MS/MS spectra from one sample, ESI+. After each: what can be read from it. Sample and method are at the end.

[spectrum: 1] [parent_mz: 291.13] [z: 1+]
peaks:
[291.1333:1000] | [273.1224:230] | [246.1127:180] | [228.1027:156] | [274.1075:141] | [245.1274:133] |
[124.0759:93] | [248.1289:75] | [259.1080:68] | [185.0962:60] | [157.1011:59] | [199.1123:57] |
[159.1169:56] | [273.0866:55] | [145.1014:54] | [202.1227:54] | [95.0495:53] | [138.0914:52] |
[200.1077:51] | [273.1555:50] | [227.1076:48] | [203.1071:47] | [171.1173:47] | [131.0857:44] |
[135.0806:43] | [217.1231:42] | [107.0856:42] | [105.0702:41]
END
Small ions: 138.0914 C8H12NO+, 135.0806 C9H11O+, 131.0857 C10H11+, 124.0759 C7H10NO+, 107.0856 C8H11+, 105.0702 C8H9+, 95.0495 C6H7O+. It comes off at 240 s.

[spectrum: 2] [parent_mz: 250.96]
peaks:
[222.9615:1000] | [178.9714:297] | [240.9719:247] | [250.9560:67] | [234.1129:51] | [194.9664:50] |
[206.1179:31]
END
Likely inorganic or metal-containing ion. Confidence 0.80. It comes off at 241 s.

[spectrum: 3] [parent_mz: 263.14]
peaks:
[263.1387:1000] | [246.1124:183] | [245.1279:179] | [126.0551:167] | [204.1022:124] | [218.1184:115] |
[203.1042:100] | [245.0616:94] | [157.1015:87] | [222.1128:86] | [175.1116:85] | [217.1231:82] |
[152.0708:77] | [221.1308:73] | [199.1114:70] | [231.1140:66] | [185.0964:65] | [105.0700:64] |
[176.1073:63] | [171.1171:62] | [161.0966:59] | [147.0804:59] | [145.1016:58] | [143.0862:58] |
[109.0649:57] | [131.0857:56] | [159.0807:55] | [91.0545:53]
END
Small ions: 171.1171 C13H15+, 157.1015 C12H13+, 152.0708 C8H10NO2+, 145.1016 C11H13+, 143.0862 C11H11+, 131.0857 C10H11+, 126.0551 C6H8NO2+, 109.0649 C7H9O+, 105.0700 C8H9+, 91.0545 C7H7+. Often a marker: 91.0545 (benzyl or tropylium); isomers are possible. It comes off at 246 s.

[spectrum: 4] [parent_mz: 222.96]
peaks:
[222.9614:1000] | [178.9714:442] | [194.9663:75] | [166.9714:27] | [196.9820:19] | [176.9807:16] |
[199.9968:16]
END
Likely inorganic or metal-containing ion. Confidence 0.80. It comes off at 247 s.

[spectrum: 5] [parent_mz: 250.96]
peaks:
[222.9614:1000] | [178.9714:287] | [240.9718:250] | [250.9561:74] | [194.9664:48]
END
Likely inorganic or metal-containing ion. Confidence 0.80. It comes off at 247 s.

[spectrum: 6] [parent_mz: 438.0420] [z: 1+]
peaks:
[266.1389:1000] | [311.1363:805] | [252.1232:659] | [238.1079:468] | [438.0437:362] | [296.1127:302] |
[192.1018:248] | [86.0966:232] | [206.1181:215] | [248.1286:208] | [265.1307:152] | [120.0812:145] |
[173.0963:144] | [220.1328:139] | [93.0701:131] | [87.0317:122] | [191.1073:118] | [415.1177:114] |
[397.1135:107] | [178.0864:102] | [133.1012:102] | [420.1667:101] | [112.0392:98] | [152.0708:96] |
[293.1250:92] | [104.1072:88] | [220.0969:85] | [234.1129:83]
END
Small ions: 152.0708 C8H10NO2+, 133.1012 C10H13+, 120.0812 C8H10N+, 112.0392 C5H6NO2+, 104.1072 C5H14NO+, 93.0701 C7H9+, 86.0966 C5H12N+. It comes off at 247 s.

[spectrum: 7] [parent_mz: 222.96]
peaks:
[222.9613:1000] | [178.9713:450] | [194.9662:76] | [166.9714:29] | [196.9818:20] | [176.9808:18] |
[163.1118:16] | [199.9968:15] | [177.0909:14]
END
Likely inorganic or metal-containing ion. Confidence 0.80. It comes off at 253 s.

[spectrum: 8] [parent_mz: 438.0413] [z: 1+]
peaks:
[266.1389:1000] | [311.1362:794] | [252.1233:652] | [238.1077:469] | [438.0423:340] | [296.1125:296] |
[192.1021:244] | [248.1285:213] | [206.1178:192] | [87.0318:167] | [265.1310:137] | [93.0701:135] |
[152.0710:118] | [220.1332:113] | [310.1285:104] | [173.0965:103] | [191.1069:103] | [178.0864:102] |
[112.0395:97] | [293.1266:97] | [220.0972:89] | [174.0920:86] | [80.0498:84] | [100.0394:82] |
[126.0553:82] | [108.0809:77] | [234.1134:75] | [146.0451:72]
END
Small ions: 152.0710 C8H10NO2+, 146.0451 C5H8NO4+, 126.0553 C6H8NO2+, 112.0395 C5H6NO2+, 108.0809 C7H10N+, 100.0394 C4H6NO2+, 93.0701 C7H9+, 80.0498 C5H6N+. It comes off at 253 s.

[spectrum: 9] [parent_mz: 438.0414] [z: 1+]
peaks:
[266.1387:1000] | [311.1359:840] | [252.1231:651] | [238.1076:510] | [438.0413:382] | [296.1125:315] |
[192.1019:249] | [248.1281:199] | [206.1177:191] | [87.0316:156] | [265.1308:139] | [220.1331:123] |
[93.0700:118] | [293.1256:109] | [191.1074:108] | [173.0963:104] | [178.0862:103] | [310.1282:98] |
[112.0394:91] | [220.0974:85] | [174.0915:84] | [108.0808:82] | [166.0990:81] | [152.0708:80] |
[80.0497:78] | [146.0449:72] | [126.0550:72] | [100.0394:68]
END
Small ions: 152.0708 C8H10NO2+, 126.0550 C6H8NO2+, 112.0394 C5H6NO2+, 108.0808 C7H10N+, 100.0394 C4H6NO2+, 93.0700 C7H9+, 80.0497 C5H6N+. It comes off at 259 s.

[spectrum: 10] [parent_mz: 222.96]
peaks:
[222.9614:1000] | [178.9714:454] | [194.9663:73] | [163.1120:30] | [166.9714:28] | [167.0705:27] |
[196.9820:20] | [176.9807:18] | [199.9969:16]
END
Likely inorganic or metal-containing ion. Confidence 0.80. It comes off at 259 s.

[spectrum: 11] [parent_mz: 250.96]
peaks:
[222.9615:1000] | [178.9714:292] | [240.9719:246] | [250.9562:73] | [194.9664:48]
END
Likely inorganic or metal-containing ion. Confidence 0.80. It comes off at 260 s.

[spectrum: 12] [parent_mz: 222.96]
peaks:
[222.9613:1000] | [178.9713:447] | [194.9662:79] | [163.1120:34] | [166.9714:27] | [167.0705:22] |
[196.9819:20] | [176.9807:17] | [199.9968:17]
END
Likely inorganic or metal-containing ion. Confidence 0.80. It comes off at 265 s.

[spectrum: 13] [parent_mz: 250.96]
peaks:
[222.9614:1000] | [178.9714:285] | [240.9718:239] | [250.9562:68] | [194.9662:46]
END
Likely inorganic or metal-containing ion. Confidence 0.80. It comes off at 265 s.

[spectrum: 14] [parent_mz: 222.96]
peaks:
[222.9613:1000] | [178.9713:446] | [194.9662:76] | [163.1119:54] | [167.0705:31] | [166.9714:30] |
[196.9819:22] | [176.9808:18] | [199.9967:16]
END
Likely inorganic or metal-containing ion. Confidence 0.80. It comes off at 271 s.

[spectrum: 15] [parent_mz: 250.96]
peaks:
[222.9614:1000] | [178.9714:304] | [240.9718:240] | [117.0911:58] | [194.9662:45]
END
Likely inorganic or metal-containing ion. Confidence 0.80. It comes off at 271 s.

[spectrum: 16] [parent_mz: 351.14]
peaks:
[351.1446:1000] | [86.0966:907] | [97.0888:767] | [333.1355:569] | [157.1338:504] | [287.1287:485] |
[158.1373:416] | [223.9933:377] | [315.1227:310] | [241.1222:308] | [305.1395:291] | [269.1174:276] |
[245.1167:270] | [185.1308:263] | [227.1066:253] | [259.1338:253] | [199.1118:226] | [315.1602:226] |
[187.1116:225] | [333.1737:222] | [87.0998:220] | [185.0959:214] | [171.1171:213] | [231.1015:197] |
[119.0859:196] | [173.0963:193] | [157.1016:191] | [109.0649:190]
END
Small ions: 171.1171 C13H15+, 157.1338 C8H17N2O+, 157.1016 C12H13+, 119.0859 C9H11+, 109.0649 C7H9O+, 86.0966 C5H12N+. Often a marker: 86.0966 (leucine or isoleucine immonium); isomers are possible. It comes off at 273 s.

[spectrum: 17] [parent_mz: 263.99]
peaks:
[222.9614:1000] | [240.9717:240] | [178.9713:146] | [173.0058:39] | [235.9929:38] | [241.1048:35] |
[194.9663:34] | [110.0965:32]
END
Likely inorganic or metal-containing ion. This scan alone may not settle the call. Confidence 0.78. It comes off at 274 s.

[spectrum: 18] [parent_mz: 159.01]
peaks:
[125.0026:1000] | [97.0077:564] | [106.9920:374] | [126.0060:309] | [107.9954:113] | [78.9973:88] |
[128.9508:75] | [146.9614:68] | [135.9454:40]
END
Reads as calcium adduct ion (CaC6H5N3+). Confidence 0.62. It comes off at 277 s.

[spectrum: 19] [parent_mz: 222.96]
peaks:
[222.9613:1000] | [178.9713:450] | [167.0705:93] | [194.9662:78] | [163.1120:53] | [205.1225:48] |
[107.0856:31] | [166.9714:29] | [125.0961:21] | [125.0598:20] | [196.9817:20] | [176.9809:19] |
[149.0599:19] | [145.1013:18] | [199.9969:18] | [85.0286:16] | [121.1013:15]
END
Likely inorganic or metal-containing ion. Confidence 0.80. It comes off at 277 s.

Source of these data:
Species named by the depositors: Pseudonitzschia
Mass spectrometer: Q-Exactive
Sample: extract: unfiltered; setting: coastal seawater site; material: coastal seawater dissolved organic matter
Project: Pseudonitzschia Metabolomes
Repository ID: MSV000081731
